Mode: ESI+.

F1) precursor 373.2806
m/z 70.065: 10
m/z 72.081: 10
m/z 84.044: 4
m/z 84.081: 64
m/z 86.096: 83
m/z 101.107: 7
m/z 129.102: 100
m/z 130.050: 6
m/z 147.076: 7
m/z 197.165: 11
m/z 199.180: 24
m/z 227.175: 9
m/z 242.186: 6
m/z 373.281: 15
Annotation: Ion C18H37N4O4+, likely [M+H]+ of C18H36N4O4; structure open. Likely class: Polypeptides. Confidence 0.99. Retention 71 s.
Peaks:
  70.065 = C4H8N+
  72.081 = C4H10N+
  84.044 = C4H6NO+
  84.081 = C5H10N+
  86.096 = C5H12N+
  101.107 = C5H13N2+
  130.050 = C5H8NO3+
  147.076 = C5H11N2O3+
  197.165 = C11H21N2O+
  199.180 = C11H23N2O+
  227.175 = C12H23N2O2+
  242.186 = C12H24N3O2+
  373.281 = C18H37N4O4+ (precursor)
Possible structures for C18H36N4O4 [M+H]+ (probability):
  Lys-Leu-Leu, CC(C)CC(NC(=O)C(CC(C)C)NC(=O)C(N)CCCCN)C(=O)O: 0.08
  Lys-Leu-Ile, CCC(C)C(NC(=O)C(CC(C)C)NC(=O)C(N)CCCCN)C(=O)O: 0.04
  Lys-Ile-Leu, CCC(C)C(NC(=O)C(N)CCCCN)C(=O)NC(CC(C)C)C(=O)O: 0.04
  Lys-Ile-Ile, CCC(C)C(NC(=O)C(NC(=O)C(N)CCCCN)C(C)CC)C(=O)O: 0.04
  not listed: 0.80

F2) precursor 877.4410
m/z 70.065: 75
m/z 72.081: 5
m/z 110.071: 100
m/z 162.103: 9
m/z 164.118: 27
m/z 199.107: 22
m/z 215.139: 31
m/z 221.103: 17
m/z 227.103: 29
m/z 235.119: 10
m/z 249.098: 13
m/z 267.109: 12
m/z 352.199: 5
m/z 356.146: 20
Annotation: Fragments with one fitting formula: 164.118 C9H14N3+, 162.103 C9H12N3+, 110.071 C5H8N3+, 70.065 C4H8N+. No confident formula. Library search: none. Retention 77 s.

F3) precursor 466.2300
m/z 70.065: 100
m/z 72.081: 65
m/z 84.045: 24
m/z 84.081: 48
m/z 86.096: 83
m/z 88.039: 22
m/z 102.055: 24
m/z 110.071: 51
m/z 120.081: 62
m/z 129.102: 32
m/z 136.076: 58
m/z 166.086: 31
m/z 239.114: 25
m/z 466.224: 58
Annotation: Fragments with one fitting formula: 136.076 C8H10NO+, 120.081 C8H10N+, 110.071 C5H8N3+, 102.055 C4H8NO2+, 88.039 C3H6NO2+, 86.096 C5H12N+, 84.081 C5H10N+, 84.045 C4H6NO+, 72.081 C4H10N+, 70.065 C4H8N+. No confident formula. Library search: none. Retention 72 s.

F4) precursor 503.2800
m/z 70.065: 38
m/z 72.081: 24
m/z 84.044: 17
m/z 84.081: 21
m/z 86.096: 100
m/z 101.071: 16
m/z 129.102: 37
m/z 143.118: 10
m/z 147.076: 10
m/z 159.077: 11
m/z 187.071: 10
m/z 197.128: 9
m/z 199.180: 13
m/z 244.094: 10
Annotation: Fragments with one fitting formula: 159.077 C6H11N2O3+, 147.076 C5H11N2O3+, 143.118 C7H15N2O+, 101.071 C4H9N2O+, 86.096 C5H12N+, 84.081 C5H10N+, 84.044 C4H6NO+, 72.081 C4H10N+, 70.065 C4H8N+. No confident formula. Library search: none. Retention 82 s.

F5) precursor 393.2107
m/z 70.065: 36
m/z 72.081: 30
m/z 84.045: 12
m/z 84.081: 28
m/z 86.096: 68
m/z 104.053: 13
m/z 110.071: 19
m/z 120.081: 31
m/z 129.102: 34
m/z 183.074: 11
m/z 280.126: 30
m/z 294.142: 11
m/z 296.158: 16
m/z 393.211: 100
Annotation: Best ion formula, uncertain: C17H30N4NaO5+. Another ion of the same compound would help confirm this. Confidence 0.82. Retention 79 s.
Peaks:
  70.065 = C4H8N+
  72.081 = C4H10N+
  84.045 = C4H6NO+
  84.081 = C5H10N+
  86.096 = C5H12N+
  110.071 = C5H8N3+
  120.081 = C8H10N+
  183.074 = C6H12N2NaO3+
  280.126 = C11H19N3NaO4+
  294.142 = C12H21N3NaO4+
  296.158 = C12H23N3NaO4+
  393.211 = C17H30N4NaO5+ (precursor)

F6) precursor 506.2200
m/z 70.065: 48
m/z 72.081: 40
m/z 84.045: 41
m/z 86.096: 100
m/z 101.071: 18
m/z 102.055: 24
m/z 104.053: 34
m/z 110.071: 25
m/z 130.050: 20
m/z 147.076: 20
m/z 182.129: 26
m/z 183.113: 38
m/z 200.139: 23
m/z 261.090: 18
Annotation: Fragments with one fitting formula: 147.076 C5H11N2O3+, 130.050 C5H8NO3+, 102.055 C4H8NO2+, 101.071 C4H9N2O+, 86.096 C5H12N+, 84.045 C4H6NO+, 72.081 C4H10N+, 70.065 C4H8N+. No confident formula. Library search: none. Retention 80 s.

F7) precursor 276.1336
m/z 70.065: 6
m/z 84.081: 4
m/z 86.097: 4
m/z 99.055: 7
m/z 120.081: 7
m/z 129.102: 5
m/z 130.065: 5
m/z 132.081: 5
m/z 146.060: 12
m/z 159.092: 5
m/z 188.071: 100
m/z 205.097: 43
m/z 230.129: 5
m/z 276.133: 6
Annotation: Likely Alanyl-tryptophan, CC(N)C(=O)NC(Cc1c[nH]c2ccccc12)C(=O)O or a close isomer (C14H17N3O3, [M+H]+). Likely class: Carboxylic acids and derivatives. Confidence 0.73. Retention 78 s.
Peaks:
  70.065 = C4H8N+
  84.081 = C5H10N+
  86.097 = C5H12N+
  99.055 = C4H7N2O+
  120.081 = C8H10N+
  130.065 = C9H8N+
  132.081 = C9H10N+
  146.060 = C9H8NO+
  159.092 = C10H11N2+
  188.071 = C11H10NO2+
  205.097 = C11H13N2O2+
  230.129 = C13H16N3O+
  276.133 = C14H18N3O3+ (precursor)
Possible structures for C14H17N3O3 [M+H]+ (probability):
  Alanyl-tryptophan, CC(N)C(=O)NC(Cc1c[nH]c2ccccc12)C(=O)O: 0.73
  not listed: 0.27

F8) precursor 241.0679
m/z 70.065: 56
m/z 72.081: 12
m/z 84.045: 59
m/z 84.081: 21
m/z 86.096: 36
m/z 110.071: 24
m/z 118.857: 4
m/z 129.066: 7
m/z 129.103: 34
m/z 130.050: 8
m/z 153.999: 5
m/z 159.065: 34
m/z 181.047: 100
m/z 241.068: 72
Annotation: Mass differences fit C2H4O2 to 181.047. Fragments with one fitting formula: 130.050 C5H8NO3+, 110.071 C5H8N3+, 84.045 C4H6NO+. Candidate ion formulas, none certain: C7H9N6O4+ (58% of fragment height). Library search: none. Retention 80 s.

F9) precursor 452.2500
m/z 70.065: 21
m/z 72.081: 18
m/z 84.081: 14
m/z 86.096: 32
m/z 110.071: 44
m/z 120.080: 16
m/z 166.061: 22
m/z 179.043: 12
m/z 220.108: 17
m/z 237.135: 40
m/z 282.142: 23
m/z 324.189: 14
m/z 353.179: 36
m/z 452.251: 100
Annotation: Ion C19H35N5NaO6+, likely [M+Na]+ of C19H35N5O6; structure open. Confidence 0.70. Retention 82 s.
Peaks:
  70.065 = C4H8N+
  72.081 = C4H10N+
  84.081 = C5H10N+
  86.096 = C5H12N+
  110.071 = C5H8N3+
  120.080 = C8H10N+
  166.061 = C7H8N3O2+
  179.043 = C6H8N2NaO3+
  220.108 = C11H14N3O2+
  237.135 = C11H17N4O2+
  353.179 = C14H26N4NaO5+
  452.251 = C19H35N5NaO6+ (precursor)

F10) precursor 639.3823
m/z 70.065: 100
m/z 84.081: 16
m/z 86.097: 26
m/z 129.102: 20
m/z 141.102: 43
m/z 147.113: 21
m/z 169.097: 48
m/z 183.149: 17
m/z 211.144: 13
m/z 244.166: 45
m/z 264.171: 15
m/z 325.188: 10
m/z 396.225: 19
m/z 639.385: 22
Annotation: Tentatively CC(C)CC(NC(=O)C1CCCN1C(=O)C(C)N)C(=O)NC(CC(N)=O)C(=O)N1CCCC1C(=O)NC(CCCCN)C(=O)O or a related isomer (C29H50N8O8, [M+H]+). Likely class: Peptidomimetics. Confidence 0.52. Retention 73 s.
Peaks:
  70.065 = C4H8N+
  84.081 = C5H10N+
  86.097 = C5H12N+
  141.102 = C7H13N2O+
  147.113 = C6H15N2O2+
  169.097 = C8H13N2O2+
  183.149 = C10H19N2O+
  211.144 = C11H19N2O2+
  244.166 = C11H22N3O3+
  264.171 = C14H22N3O2+
  639.385 = C29H51N8O8+ (precursor)
Possible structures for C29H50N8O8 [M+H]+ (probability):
  CC(C)CC(NC(=O)C1CCCN1C(=O)C(C)N)C(=O)NC(CC(N)=O)C(=O)N1CCCC1C(=O)NC(CCCCN)C(=O)O: 0.28
  not listed: 0.72

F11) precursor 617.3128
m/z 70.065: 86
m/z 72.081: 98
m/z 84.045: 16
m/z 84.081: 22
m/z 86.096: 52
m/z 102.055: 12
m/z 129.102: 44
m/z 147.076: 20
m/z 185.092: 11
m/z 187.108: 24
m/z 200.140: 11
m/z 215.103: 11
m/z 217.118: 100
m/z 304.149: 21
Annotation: Ion C26H45N6O11+, likely [M+H]+ of C26H44N6O11; structure open. This scan alone may not settle the call. Confidence 0.85. Retention 81 s.
Peaks:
  70.065 = C4H8N+
  72.081 = C4H10N+
  84.045 = C4H6NO+
  84.081 = C5H10N+
  86.096 = C5H12N+
  102.055 = C4H8NO2+
  147.076 = C5H11N2O3+
  185.092 = C8H13N2O3+
  187.108 = C8H15N2O3+
  200.140 = C9H18N3O2+
  217.118 = C9H17N2O4+
Possible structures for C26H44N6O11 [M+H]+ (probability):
  CCC(C)C(NC(=O)C(CC(=O)O)NC(=O)C(CCC(=O)O)NC(=O)C(C)NC(C)=O)C(=O)NC(CCCCN)C(=O)O (in silico): 0.14
  not listed: 0.86

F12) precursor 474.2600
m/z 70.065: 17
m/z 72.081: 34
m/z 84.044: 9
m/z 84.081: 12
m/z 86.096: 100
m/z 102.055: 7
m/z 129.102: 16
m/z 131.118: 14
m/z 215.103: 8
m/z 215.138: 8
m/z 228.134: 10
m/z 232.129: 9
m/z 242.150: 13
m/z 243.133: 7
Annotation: Fragments with one fitting formula: 131.118 C6H15N2O+, 102.055 C4H8NO2+, 86.096 C5H12N+, 84.081 C5H10N+, 84.044 C4H6NO+, 72.081 C4H10N+, 70.065 C4H8N+. Candidate ion formulas, none certain: C25H36N3O6+ (96% of fragment height). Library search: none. Retention 75 s.

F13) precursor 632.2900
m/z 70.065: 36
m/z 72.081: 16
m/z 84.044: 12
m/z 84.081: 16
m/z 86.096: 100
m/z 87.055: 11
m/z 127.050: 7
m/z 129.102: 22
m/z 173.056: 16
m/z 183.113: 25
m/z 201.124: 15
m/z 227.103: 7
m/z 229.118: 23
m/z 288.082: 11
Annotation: Fragments with one fitting formula: 173.056 C6H9N2O4+, 127.050 C5H7N2O2+, 87.055 C3H7N2O+, 86.096 C5H12N+, 84.081 C5H10N+, 84.044 C4H6NO+, 72.081 C4H10N+, 70.065 C4H8N+. No confident formula. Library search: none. Retention 72 s.

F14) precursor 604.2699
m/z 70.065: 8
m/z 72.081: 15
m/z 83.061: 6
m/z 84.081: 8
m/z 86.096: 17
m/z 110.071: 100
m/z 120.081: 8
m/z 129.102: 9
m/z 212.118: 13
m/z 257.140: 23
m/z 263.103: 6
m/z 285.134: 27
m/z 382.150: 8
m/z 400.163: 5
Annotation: Best ion formula, uncertain: C27H38N7O9+. Confidence 0.67. Retention 75 s.
Peaks:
  70.065 = C4H8N+
  72.081 = C4H10N+
  83.061 = C4H7N2+
  84.081 = C5H10N+
  86.096 = C5H12N+
  110.071 = C5H8N3+
  120.081 = C8H10N+
  212.118 = C13H14N3+
  257.140 = C14H17N4O+

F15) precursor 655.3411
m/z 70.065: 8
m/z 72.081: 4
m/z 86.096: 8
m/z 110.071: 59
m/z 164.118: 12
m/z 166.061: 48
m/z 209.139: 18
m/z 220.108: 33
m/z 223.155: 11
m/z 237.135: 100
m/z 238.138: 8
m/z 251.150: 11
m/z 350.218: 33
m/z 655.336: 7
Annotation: Best ion formula, uncertain: C28H47N8O10+. Likely class: Polypeptides. Confidence 0.88. Retention 81 s.
Peaks:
  70.065 = C4H8N+
  72.081 = C4H10N+
  86.096 = C5H12N+
  110.071 = C5H8N3+
  164.118 = C9H14N3+
  166.061 = C7H8N3O2+
  220.108 = C11H14N3O2+
  223.155 = C11H19N4O+
  237.135 = C11H17N4O2+
  251.150 = C12H19N4O2+
  655.336 = C28H47N8O10+ (precursor)

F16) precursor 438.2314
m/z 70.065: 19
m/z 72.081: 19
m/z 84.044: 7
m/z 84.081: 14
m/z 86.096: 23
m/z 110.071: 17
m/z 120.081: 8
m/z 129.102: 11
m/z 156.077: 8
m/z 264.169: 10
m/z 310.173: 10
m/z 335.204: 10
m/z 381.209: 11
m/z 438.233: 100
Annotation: Best ion formula, uncertain: C18H33N5NaO6+. This scan alone may not settle the call. Confidence 0.74. Retention 72 s.
Peaks:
  70.065 = C4H8N+
  72.081 = C4H10N+
  84.044 = C4H6NO+
  84.081 = C5H10N+
  86.096 = C5H12N+
  110.071 = C5H8N3+
  120.081 = C8H10N+
  156.077 = C6H10N3O2+
  264.169 = C12H23N3NaO2+
  335.204 = C15H28N4NaO3+
  381.209 = C16H30N4NaO5+
  438.233 = C18H33N5NaO6+ (precursor)

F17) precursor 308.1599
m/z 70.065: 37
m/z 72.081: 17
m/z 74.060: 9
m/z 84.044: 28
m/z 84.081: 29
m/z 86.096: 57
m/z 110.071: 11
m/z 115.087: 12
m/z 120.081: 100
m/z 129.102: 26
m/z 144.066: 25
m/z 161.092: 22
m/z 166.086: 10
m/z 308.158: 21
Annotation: Best ion formula, uncertain: C15H22N3O4+. Another ion of the same compound would help confirm this. Confidence 0.70. Retention 77 s.
Peaks:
  70.065 = C4H8N+
  72.081 = C4H10N+
  74.060 = C3H8NO+
  84.044 = C4H6NO+
  84.081 = C5H10N+
  86.096 = C5H12N+
  110.071 = C5H8N3+
  115.087 = C5H11N2O+
  120.081 = C8H10N+
  144.066 = C6H10NO3+
  161.092 = C6H13N2O3+
  166.086 = C9H12NO2+
  308.158 = C15H22N3O4+ (precursor)

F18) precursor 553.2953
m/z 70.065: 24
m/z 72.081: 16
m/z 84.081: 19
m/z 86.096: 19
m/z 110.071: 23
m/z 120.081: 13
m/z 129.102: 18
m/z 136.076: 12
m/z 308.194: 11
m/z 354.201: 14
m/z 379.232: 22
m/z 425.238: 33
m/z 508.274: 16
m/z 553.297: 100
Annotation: Ion C23H42N6NaO8+, likely [M+Na]+ of C23H42N6O8; structure open. Likely class: Carboxylic acids and derivatives. This scan alone may not settle the call. Confidence 0.93. Retention 81 s.
Peaks:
  70.065 = C4H8N+
  72.081 = C4H10N+
  84.081 = C5H10N+
  86.096 = C5H12N+
  110.071 = C5H8N3+
  120.081 = C8H10N+
  136.076 = C8H10NO+
  508.274 = C22H39N5NaO7+
  553.297 = C23H42N6NaO8+ (precursor)

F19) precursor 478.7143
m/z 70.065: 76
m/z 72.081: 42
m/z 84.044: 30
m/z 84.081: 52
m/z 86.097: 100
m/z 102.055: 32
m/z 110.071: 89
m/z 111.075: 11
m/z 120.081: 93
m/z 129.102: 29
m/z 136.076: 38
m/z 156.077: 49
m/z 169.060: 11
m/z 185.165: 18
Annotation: Fragments with one fitting formula: 156.077 C6H10N3O2+, 136.076 C8H10NO+, 120.081 C8H10N+, 110.071 C5H8N3+, 102.055 C4H8NO2+, 86.097 C5H12N+, 84.081 C5H10N+, 84.044 C4H6NO+, 72.081 C4H10N+, 70.065 C4H8N+. No confident formula. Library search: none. Retention 72 s.

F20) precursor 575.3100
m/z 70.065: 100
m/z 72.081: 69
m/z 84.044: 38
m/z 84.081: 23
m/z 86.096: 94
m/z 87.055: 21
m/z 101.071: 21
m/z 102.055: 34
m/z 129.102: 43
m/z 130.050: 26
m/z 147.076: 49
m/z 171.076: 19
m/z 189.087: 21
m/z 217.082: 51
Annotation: Fragments with one fitting formula: 171.076 C7H11N2O3+, 147.076 C5H11N2O3+, 130.050 C5H8NO3+, 102.055 C4H8NO2+, 101.071 C4H9N2O+, 87.055 C3H7N2O+, 86.096 C5H12N+, 84.081 C5H10N+, 84.044 C4H6NO+, 72.081 C4H10N+, 70.065 C4H8N+. Candidate ion formulas, none certain: C34H43N2O6+ (93% of fragment height). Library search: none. Retention 73 s.

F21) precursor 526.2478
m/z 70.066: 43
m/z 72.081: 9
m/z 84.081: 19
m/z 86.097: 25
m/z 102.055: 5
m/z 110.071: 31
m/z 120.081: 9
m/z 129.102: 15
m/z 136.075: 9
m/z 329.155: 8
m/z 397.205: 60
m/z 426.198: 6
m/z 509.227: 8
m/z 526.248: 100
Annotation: Best ion formula, uncertain: C23H36N5O9+. Another ion of the same compound would help confirm this. Confidence 0.64. Retention 78 s.
Peaks:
  70.066 = C4H8N+
  72.081 = C4H10N+
  84.081 = C5H10N+
  86.097 = C5H12N+
  102.055 = C4H8NO2+
  110.071 = C5H8N3+
  120.081 = C8H10N+
  136.075 = C8H10NO+
  329.155 = C11H25N2O9+
  426.198 = C18H28N5O7+
  526.248 = C23H36N5O9+ (precursor)

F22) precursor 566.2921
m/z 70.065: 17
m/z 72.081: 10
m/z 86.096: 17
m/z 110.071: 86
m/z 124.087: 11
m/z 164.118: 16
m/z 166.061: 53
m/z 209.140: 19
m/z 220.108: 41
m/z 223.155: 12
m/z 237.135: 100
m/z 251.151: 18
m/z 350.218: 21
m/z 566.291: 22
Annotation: Ion C25H40N7O8+, likely [M+H]+ of C25H39N7O8; structure open. Likely class: Polypeptides. This scan alone may not settle the call. Confidence 0.88. Retention 80 s.
Peaks:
  70.065 = C4H8N+
  72.081 = C4H10N+
  86.096 = C5H12N+
  110.071 = C5H8N3+
  124.087 = C6H10N3+
  164.118 = C9H14N3+
  166.061 = C7H8N3O2+
  209.140 = C10H17N4O+
  220.108 = C11H14N3O2+
  223.155 = C11H19N4O+
  237.135 = C11H17N4O2+
  251.151 = C12H19N4O2+
  566.291 = C25H40N7O8+ (precursor)

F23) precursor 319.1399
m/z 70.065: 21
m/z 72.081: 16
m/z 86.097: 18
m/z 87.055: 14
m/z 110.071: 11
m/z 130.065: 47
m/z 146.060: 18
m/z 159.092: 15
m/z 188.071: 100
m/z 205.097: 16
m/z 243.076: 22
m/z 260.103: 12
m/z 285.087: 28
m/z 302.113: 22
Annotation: Likely Asn-Trp, NC(=O)CC(N)C(=O)NC(Cc1c[nH]c2ccccc12)C(=O)O or a close isomer (C15H18N4O4, [M+H]+). Likely class: Carboxylic acids and derivatives. Confidence 0.74. Retention 73 s.
Peaks:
  70.065 = C4H8N+
  72.081 = C4H10N+
  86.097 = C5H12N+
  87.055 = C3H7N2O+
  110.071 = C5H8N3+
  130.065 = C9H8N+
  146.060 = C9H8NO+
  159.092 = C10H11N2+
  188.071 = C11H10NO2+
  205.097 = C11H13N2O2+
  243.076 = C13H11N2O3+
  260.103 = C13H14N3O3+
  302.113 = C15H16N3O4+
Possible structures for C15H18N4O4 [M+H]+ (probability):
  Asn-Trp, NC(=O)CC(N)C(=O)NC(Cc1c[nH]c2ccccc12)C(=O)O: 0.74
  not listed: 0.26

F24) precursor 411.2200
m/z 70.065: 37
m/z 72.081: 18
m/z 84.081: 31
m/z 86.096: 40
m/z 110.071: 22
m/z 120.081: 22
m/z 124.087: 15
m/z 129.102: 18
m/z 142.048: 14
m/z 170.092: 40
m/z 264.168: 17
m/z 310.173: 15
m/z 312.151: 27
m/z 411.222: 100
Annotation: Ion C17H32N4NaO6+, likely [M+Na]+ of C17H32N4O6; structure open. This scan alone may not settle the call. Confidence 0.87. Retention 80 s.
Peaks:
  70.065 = C4H8N+
  72.081 = C4H10N+
  84.081 = C5H10N+
  86.096 = C5H12N+
  110.071 = C5H8N3+
  120.081 = C8H10N+
  124.087 = C6H10N3+
  142.048 = C4H9NNaO3+
  170.092 = C7H12N3O2+
  264.168 = C12H23N3NaO2+
  310.173 = C13H25N3NaO4+
  312.151 = C12H23N3NaO5+
  411.222 = C17H32N4NaO6+ (precursor)

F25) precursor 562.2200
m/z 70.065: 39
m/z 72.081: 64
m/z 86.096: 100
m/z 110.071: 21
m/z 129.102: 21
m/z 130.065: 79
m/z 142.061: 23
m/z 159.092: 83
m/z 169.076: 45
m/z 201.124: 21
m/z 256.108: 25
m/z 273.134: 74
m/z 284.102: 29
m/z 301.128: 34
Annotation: Fragments with one fitting formula: 159.092 C10H11N2+, 142.061 C5H8N3O2+, 130.065 C9H8N+, 110.071 C5H8N3+, 86.096 C5H12N+, 72.081 C4H10N+, 70.065 C4H8N+. No confident formula. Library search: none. Retention 82 s.

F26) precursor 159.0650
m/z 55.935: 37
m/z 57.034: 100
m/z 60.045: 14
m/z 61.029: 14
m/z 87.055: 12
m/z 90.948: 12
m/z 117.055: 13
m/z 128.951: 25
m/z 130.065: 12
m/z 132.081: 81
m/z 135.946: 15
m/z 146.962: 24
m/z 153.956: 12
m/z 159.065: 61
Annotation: Best ion formula, uncertain: C7H11O4+. May be an in-source fragment. Retention 81 s.

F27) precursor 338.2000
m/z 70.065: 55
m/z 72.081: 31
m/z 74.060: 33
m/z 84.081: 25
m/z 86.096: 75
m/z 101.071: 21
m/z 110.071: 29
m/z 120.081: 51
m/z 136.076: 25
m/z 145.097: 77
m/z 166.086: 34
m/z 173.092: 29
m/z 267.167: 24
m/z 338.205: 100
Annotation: Fragments with one fitting formula: 136.076 C8H10NO+, 120.081 C8H10N+, 110.071 C5H8N3+, 101.071 C4H9N2O+, 86.096 C5H12N+, 84.081 C5H10N+, 74.060 C3H8NO+, 72.081 C4H10N+, 70.065 C4H8N+. No confident formula. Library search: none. Retention 76 s.

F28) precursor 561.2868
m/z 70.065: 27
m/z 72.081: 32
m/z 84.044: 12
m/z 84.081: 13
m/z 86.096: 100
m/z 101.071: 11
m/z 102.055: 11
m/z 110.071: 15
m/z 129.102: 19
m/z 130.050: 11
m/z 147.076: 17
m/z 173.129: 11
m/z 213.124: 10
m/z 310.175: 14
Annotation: Fragments with one fitting formula: 147.076 C5H11N2O3+, 130.050 C5H8NO3+, 110.071 C5H8N3+, 102.055 C4H8NO2+, 101.071 C4H9N2O+, 86.096 C5H12N+, 84.081 C5H10N+, 84.044 C4H6NO+, 72.081 C4H10N+, 70.065 C4H8N+. Candidate ion formulas, none certain: C23H41N6O10+ (100% of fragment height). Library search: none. Retention 74 s.

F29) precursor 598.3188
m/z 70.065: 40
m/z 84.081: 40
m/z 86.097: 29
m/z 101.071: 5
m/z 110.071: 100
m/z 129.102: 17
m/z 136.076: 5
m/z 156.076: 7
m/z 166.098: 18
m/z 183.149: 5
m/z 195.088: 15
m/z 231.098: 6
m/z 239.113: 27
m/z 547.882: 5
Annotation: Ion C26H44N7O9+, likely [M+H]+ of C26H43N7O9; structure open. Confidence 0.72. Retention 76 s.
Peaks:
  70.065 = C4H8N+
  84.081 = C5H10N+
  86.097 = C5H12N+
  101.071 = C4H9N2O+
  110.071 = C5H8N3+
  136.076 = C8H10NO+
  156.076 = C6H10N3O2+
  166.098 = C8H12N3O+
  183.149 = C10H19N2O+
  195.088 = C8H11N4O2+

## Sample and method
Organism or sample type: Mus musculus
MS platform: Q Exactive
Run details: extract: methanol-water (1:1); method: reverse phase C18, positive ESI, Q Exactive; material: duodenum
Title: ABX 3D Mouse Plates 1-16
Tags: 3DMouse
